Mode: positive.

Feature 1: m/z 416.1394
109.065 100 "C7H9O+"
126.092 88 "C7H12NO+"
81.070 55 "C6H9+"
161.096 28 "C11H13O+"
416.139 20 "precursor"
195.057 20 "C11H12ClO+"
133.101 20 "C10H13+"
305.131 18 "C18H22ClO2+"
166.086 17 "C9H12NO2+"
159.081 16 "C11H11O+"
79.055 14 "C6H7+"
223.053 13 "C12H12ClO2+"
97.065 11 "C6H9O+"
105.070 11 "C8H9+"
119.086 11 "C9H11+"
107.086 10 "C8H11+"
131.086 10 "C10H11+"
341.107 9 "C18H23Cl2O2+ (loss of C2H5NO2)"
What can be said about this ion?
Tentative composition C20H28Cl2NO4+. Elutes at 543 s.

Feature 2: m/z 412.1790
112.076 100 "C6H10NO+"
363.181 80 "C20H27O6+ (loss of H3NS)"
119.086 68 "C9H11+"
93.070 63 "C7H9+"
345.169 61 "C20H25O5+ (loss of H5NOS)"
377.196 60
107.086 56 "C8H11+"
81.070 54 "C6H9+"
394.276 52
395.211 51
133.101 50 "C10H13+"
105.070 49 "C8H9+"
317.175 49 "C19H25O4+ (loss of CH5NO2S)"
303.159 49 "C18H23O4+"
109.065 47 "C7H9O+"
95.086 43 "C7H11+"
145.101 43 "C11H13+"
121.101 43 "C9H13+"
Annotation?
Tentative composition C20H30NO6S+. This scan alone may not settle the call. Elutes at 542 s.

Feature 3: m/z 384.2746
99.044 100 "C5H7O2+"
131.070 72 "C6H11O3+"
101.060 60 "C5H9O2+"
129.055 34 "C6H9O3+"
131.086 34 "C10H11+"
187.148 33 "C14H19+"
117.070 30 "C9H9+"
145.101 27 "C11H13+"
91.054 26 "C7H7+"
81.070 24 "C6H9+"
119.086 24 "C9H11+"
129.070 22 "C10H9+"
93.070 21 "C7H9+"
143.086 20 "C11H11+"
105.070 19 "C8H9+"
95.086 17 "C7H11+"
133.101 17 "C10H13+"
107.086 16 "C8H11+"
Identity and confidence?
Probably FA 20:4;O3 methyl ester, C21H34O5, as [M+NH4]+. Elutes at 550 s.

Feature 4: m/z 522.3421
522.343 100 "precursor"
104.107 19 "C5H14NO+"
192.123 11 "C8H18NO4+"
91.054 5 "C7H7+"
79.054 4 "C6H7+"
93.070 4 "C7H9+"
105.070 3 "C8H9+"
132.102 3 "C6H14NO2+"
119.086 3 "C9H11+"
248.150 3 "C11H22NO5+"
81.070 3 "C6H9+"
95.086 2 "C7H11+"
107.086 2 "C8H11+"
131.086 2 "C10H11+"
103.039 2 "C4H7O3+"
133.101 2 "C10H13+"
117.070 2 "C9H9+"
95.049 1 "C6H7O+"
Which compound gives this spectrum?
Tentative composition C29H48NO7+. Elutes at 564 s.

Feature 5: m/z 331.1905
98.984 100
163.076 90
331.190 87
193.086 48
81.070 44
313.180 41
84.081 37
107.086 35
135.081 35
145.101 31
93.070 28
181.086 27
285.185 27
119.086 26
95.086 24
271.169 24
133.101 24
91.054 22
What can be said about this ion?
Mass differences fit H2O to 313.180, CH2O2 to 285.185, C2H4O2 to 271.169. Low-mass fragments fit 145.101 C11H13+, 135.081 C9H11O+, 133.101 C10H13+, 119.086 C9H11+, 107.086 C8H11+, 95.086 C7H11+, 93.070 C7H9+, 91.054 C7H7+, 84.081 C5H10N+, 81.070 C6H9+. Elutes at 558 s.

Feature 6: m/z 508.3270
104.107 100 "C5H14NO+"
508.327 61 "precursor"
132.102 23 "C6H14NO2+"
178.107 5 "C7H16NO4+"
86.097 5 "C5H12N+"
What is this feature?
[M+H]+ of C28H45NO7; probably CCC=CCC=CCC=CCC=CCC=CCC(=O)OCC(O)COC(OCC[N+](C)(C)C)C(=O)[O-] or a near isomer. Elutes at 544 s.
Candidates for C28H45NO7 [M+H]+, with the chance of each: 0.71 CCC=CCC=CCC=CCC=CCC=CCC(=O)OCC(O)COC(OCC[N+](C)(C)C)C(=O)[O-] | 0.29 something else

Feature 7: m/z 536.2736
104.107 100 "C5H14NO+"
477.202 63 "C23H35NaO7P+ (loss of C3H9N)"
146.982 16 "C2H5NaO4P+"
86.097 15 "C5H12N+"
486.166 7
107.086 5 "C8H11+"
95.086 5 "C7H11+"
119.086 4 "C9H11+"
133.102 4
81.070 4
109.102 4
93.070 3
109.065 3
145.102 3
79.055 3
105.070 3
121.101 3
139.016 3
Identity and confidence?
A weak lead: LPC 18:5, C26H44NO7P, [M+Na]+. Elutes at 552 s.

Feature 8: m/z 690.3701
215.180 100 "C16H23+"
257.190 83 "C18H25O+"
239.180 70 "C18H23+"
229.195 60 "C17H25+"
173.133 57 "C13H17+"
131.086 48 "C10H11+"
133.101 45 "C10H13+"
85.029 44 "C4H5O2+"
145.101 44 "C11H13+"
159.117 40 "C12H15+"
105.070 39 "C8H9+"
119.086 39 "C9H11+"
81.070 38 "C6H9+"
91.039 37 "C3H7O3+"
175.148 34 "C13H19+"
213.164 33 "C16H21+"
145.050 32 "C6H9O4+"
95.086 32 "C7H11+"
Which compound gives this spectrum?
Tentative composition C33H56NO14+. Elutes at 546 s.

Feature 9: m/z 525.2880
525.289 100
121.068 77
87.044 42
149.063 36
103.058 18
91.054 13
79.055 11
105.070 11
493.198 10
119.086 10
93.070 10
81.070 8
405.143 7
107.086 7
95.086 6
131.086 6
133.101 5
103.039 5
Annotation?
Tentative formulas, best first: C28H45O7S+ (score 0.56, explains 91%). If C28H45O7S+: fragment formulas: 149.063 C6H13O2S+, 133.101 C10H13+, 131.086 C10H11+, 121.068 C5H13OS+, 119.086 C9H11+, 107.086 C8H11+, 105.070 C8H9+, 103.058 C5H11S+, 103.039 C4H7O3+, 95.086 C7H11+, 93.070 C7H9+, 91.054 C7H7+, 87.044 C4H7O2+, 81.070 C6H9+, 79.055 C6H7+. Elutes at 554 s.

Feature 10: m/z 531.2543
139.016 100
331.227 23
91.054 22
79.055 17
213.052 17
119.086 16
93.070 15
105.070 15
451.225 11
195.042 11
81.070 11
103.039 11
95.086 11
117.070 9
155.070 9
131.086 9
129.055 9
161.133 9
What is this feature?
Low-mass fragments fit 161.133 C12H17+, 155.070 C8H11O3+, 131.086 C10H11+, 129.055 C6H9O3+, 119.086 C9H11+, 117.070 C9H9+, 105.070 C8H9+, 103.039 C4H7O3+, 95.086 C7H11+, 93.070 C7H9+, 91.054 C7H7+, 81.070 C6H9+, 79.055 C6H7+. Tentative formulas, best first: C26H44O7PS+ (score 0.10, explains 100%). Elutes at 551 s.

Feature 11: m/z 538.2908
104.107 100 "C5H14NO+"
479.218 61 "C23H37NaO7P+ (loss of C3H9N)"
147.117 45 "C11H15+"
213.164 41 "C16H21+"
133.101 41 "C10H13+"
231.175 36 "C16H23O+"
119.086 27 "C9H11+"
93.070 25 "C7H9+"
81.070 25 "C6H9+"
105.070 24 "C8H9+"
131.086 24 "C10H11+"
95.086 24 "C7H11+"
145.101 24 "C11H13+"
107.086 23 "C8H11+"
121.102 22 "C9H13+"
538.298 21
171.117 20 "C13H15+"
135.081 19 "C9H11O+"
Which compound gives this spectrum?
Tentative composition C26H46NNaO7P+. Elutes at 561 s.

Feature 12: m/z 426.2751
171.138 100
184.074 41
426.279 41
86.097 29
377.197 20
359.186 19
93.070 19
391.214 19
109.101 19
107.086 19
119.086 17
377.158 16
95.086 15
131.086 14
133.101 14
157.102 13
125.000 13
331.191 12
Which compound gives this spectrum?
Low-mass fragments fit 171.138 C10H19O2+, 157.102 C12H13+, 133.101 C10H13+, 131.086 C10H11+, 119.086 C9H11+, 109.101 C8H13+, 107.086 C8H11+, 95.086 C7H11+, 93.070 C7H9+, 86.097 C5H12N+. Elutes at 542 s.

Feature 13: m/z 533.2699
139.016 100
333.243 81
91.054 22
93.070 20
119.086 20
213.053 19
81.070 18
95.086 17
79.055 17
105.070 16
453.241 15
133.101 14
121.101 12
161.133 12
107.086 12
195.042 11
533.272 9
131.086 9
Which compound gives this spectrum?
Low-mass fragments fit 161.133 C12H17+, 133.101 C10H13+, 131.086 C10H11+, 121.101 C9H13+, 119.086 C9H11+, 107.086 C8H11+, 105.070 C8H9+, 95.086 C7H11+, 93.070 C7H9+, 91.054 C7H7+, 81.070 C6H9+, 79.055 C6H7+. Tentative formulas, best first: C26H46O7PS+ (score 0.10, explains 100%). Elutes at 560 s.

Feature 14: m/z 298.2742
280.264 100 "C18H34NO+ (loss of H2O)"
263.165 25
81.070 16 "C6H9+"
95.086 15 "C7H11+"
281.175 15
235.169 14
263.202 13
119.086 13 "C9H11+"
121.101 13 "C9H13+"
93.070 12 "C7H9+"
217.159 12
107.086 12 "C8H11+"
105.070 11 "C8H9+"
133.101 11 "C10H13+"
231.138 11
189.091 10
109.101 10 "C8H13+"
245.154 10
Identity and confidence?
Likely formula C18H35NO2 ([M+H]+, ion C18H36NO2+). Elutes at 556 s.

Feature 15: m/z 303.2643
226.180 100 "C13H24NO2+ (loss of C3H11NO)"
221.154 29
121.101 26 "C9H13+"
203.143 23
258.207 21 "C14H28NO3+ (loss of C2H7N)"
249.149 17
259.191 11
231.138 10
180.175 9
163.148 8 "C12H19+"
107.086 6 "C8H11+"
95.086 5 "C7H11+"
109.101 5 "C8H13+"
243.138 5
181.159 5
173.133 5
208.170 5 "C13H22NO+ (loss of C3H13NO2)"
145.101 4 "C11H13+"
Annotation?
Tentative composition C16H35N2O3+. Elutes at 538 s.

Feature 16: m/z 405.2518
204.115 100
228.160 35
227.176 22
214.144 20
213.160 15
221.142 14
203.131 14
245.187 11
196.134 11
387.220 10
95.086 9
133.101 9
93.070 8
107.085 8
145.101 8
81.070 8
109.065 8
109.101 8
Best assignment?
Low-mass fragments fit 145.101 C11H13+, 133.101 C10H13+, 109.101 C8H13+, 109.065 C7H9O+, 107.085 C8H11+, 95.086 C7H11+, 93.070 C7H9+, 81.070 C6H9+. Tentative formulas, best first: C20H38ClN2O4+ (score 0.09, explains 96%). Elutes at 546 s.

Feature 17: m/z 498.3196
184.074 100 "C5H15NO4P+"
104.107 93 "C5H14NO+"
498.320 29 "precursor"
86.097 17 "C5H12N+"
448.283 8 "C22H43NO6P+ (loss of CH6O2)"
125.000 7 "C2H6O4P+"
97.101 3
258.111 2
480.309 2
Annotation?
A weak lead: LPC 15:0;O, C23H48NO8P, [M+H]+. Elutes at 555 s.

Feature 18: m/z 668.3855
235.206 100 "C16H27O+"
217.196 85 "C16H25+"
309.243 37 "C19H33O3+"
95.086 37 "C7H11+"
81.070 29 "C6H9+"
85.029 20 "C4H5O2+"
135.117 20 "C10H15+"
109.101 18 "C8H13+"
91.039 18 "C3H7O3+"
121.101 17 "C9H13+"
123.117 15 "C9H15+"
133.101 14 "C10H13+"
137.133 14 "C10H17+"
161.133 13 "C12H17+"
145.050 13 "C6H9O4+"
127.039 12 "C6H7O3+"
151.148 12 "C11H19+"
163.060 11 "C6H11O5+"
Identity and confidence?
Tentative composition C31H58NO14+. Elutes at 556 s.

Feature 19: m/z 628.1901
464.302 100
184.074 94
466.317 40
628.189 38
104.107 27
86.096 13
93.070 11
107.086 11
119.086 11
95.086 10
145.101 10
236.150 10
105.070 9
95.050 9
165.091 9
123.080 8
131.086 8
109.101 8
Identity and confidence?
Low-mass fragments fit 165.091 C10H13O2+, 131.086 C10H11+, 123.080 C8H11O+, 119.086 C9H11+, 109.101 C8H13+, 107.086 C8H11+, 105.070 C8H9+, 104.107 C5H14NO+, 95.086 C7H11+, 95.050 C6H7O+, 93.070 C7H9+, 86.096 C5H12N+. Elutes at 557 s.

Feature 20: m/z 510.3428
104.107 100 "C5H14NO+"
510.343 87 "precursor"
132.102 20 "C6H14NO2+"
86.097 4 "C5H12N+"
447.294 3
429.282 2
Best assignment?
[M+H]+ of C28H47NO7; probably LDGCC 18:4, CCC=CCC=CCC=CCC=CCCCCC(=O)OCC(O)COC(OCC[N+](C)(C)C)C(=O)[O-] or a near isomer. Class: Fatty Acyls. Elutes at 563 s.
Candidates for C28H47NO7 [M+H]+, with the chance of each: 0.77 LDGCC 18:4, CCC=CCC=CCC=CCC=CCCCCC(=O)OCC(O)COC(OCC[N+](C)(C)C)C(=O)[O-] | 0.23 something else

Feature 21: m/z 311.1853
209.117 100 "C12H17O3+"
237.112 82 "C13H17O4+ (loss of C4H10O)"
255.123 17 "C13H19O5+ (loss of C4H8)"
153.055 9 "C8H9O3+"
293.175 7 "C17H25O4+ (loss of H2O)"
311.186 6 "precursor"
191.107 5 "C12H15O2+"
181.050 5 "C9H9O4+"
111.044 4 "C6H7O2+"
181.122 2
What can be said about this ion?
Likely formula C17H26O5 ([M+H]+, ion C17H27O5+). Elutes at 548 s.

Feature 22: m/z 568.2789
233.190 100 "C16H25O+"
215.180 96 "C16H23+"
135.117 52 "C10H15+"
149.133 39 "C11H17+"
121.101 27 "C9H13+"
93.070 26 "C7H9+"
81.070 23 "C6H9+"
107.086 21 "C8H11+"
159.117 20 "C12H15+"
173.133 19 "C13H17+"
325.238 18 "C19H33O4+"
133.101 18 "C10H13+"
95.086 18 "C7H11+"
147.117 17 "C11H15+"
131.086 17 "C10H11+"
145.101 17 "C11H13+"
79.054 16 "C6H7+"
205.195 16 "C15H25+"
What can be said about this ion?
A weak lead: SQMG 16:3, C25H42O11S, [M+NH4]+. Elutes at 564 s.

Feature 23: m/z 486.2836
486.283 100 "precursor"
314.277 12
104.107 11 "C5H14NO+"
139.016 4
458.289 3 "C25H41NNaO5+ (loss of CO)"
286.246 2
132.102 2 "C6H14NO2+"
201.035 2
313.274 2 "C19H37O3+"
95.086 1 "C7H11+"
155.011 1
98.984 1
81.070 1 "C6H9+"
285.243 1 "C17H33O3+"
109.101 1 "C8H13+"
202.038 1
83.086 1 "C6H11+"
450.269 1
Which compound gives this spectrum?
Likely formula C26H41NO6 ([M+Na]+, ion C26H41NNaO6+). This ion alone may not settle the call. Elutes at 563 s.

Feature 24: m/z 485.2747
133.101 100 "C10H13+"
213.164 75 "C16H21+"
147.117 73 "C11H15+"
91.054 67 "C7H7+"
105.070 54 "C8H9+"
131.086 54 "C10H11+"
121.101 53 "C9H13+"
171.117 49 "C13H15+"
119.086 47 "C9H11+"
145.101 43 "C11H13+"
231.175 41 "C16H23O+"
93.070 35 "C7H9+"
81.070 35 "C6H9+"
135.117 34 "C10H15+"
79.055 29 "C6H7+"
107.086 28 "C8H11+"
157.102 25 "C12H13+"
95.086 23 "C7H11+"
What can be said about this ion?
A weak lead: MGMG 16:4, C25H40O9, [M+H]+. Elutes at 548 s.

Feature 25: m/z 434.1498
109.065 100 "C7H9O+"
416.140 71 "C20H28Cl2NO4+ (loss of H2O)"
126.092 64 "C7H12NO+"
81.070 54 "C6H9+"
195.057 32 "C11H12ClO+"
305.130 29 "C18H22ClO2+"
161.096 27 "C11H13O+"
133.101 26 "C10H13+"
399.218 25
159.081 24 "C11H11O+"
145.101 18 "C11H13+"
223.052 18 "C12H12ClO2+"
417.234 18
143.086 17 "C11H11+"
107.086 17 "C8H11+"
269.154 16 "C18H21O2+"
341.107 15 "C18H23Cl2O2+ (loss of C2H7NO3)"
105.070 15 "C8H9+"
Which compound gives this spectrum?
Likely formula C20H29Cl2NO5 ([M+H]+, ion C20H30Cl2NO5+). This scan alone may not settle the call. Elutes at 547 s.

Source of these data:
Source given for the study: Ocean Environmental Samples
Instrument: Q Exactive
Study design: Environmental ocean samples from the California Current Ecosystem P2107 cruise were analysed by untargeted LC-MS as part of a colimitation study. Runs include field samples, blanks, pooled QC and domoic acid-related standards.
Run details: method: Q Exactive
Dataset: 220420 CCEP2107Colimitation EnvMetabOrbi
